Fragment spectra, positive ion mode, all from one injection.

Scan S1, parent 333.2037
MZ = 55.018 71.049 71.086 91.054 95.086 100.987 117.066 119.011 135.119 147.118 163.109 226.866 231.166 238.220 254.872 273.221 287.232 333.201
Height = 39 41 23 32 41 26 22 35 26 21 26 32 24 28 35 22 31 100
Low-mass fragments fit 147.118 C11H15+, 95.086 C7H11+, 71.086 C5H11+, 55.018 C3H3O+. Ranked ion formulas (unconfirmed): C18H30NaO4+ 0.11. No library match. Elutes at 35.8 min.

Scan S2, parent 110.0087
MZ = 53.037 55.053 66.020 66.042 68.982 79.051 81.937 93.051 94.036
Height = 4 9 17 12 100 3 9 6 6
Likely inorganic or metal-containing ion. Elutes at 35.8 min.

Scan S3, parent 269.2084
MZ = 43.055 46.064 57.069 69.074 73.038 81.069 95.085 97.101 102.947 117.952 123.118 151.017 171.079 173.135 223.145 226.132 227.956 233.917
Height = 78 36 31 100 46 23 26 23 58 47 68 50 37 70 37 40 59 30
Low-mass fragments fit 81.069 C6H9+, 57.069 C4H9+, 46.064 C2H8N+, 43.055 C3H7+. No formula scored well. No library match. Elutes at 35.8 min.

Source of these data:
Sample origin: Homo sapiens
MS platform: 6545 Q-TOF LC/MS
Project: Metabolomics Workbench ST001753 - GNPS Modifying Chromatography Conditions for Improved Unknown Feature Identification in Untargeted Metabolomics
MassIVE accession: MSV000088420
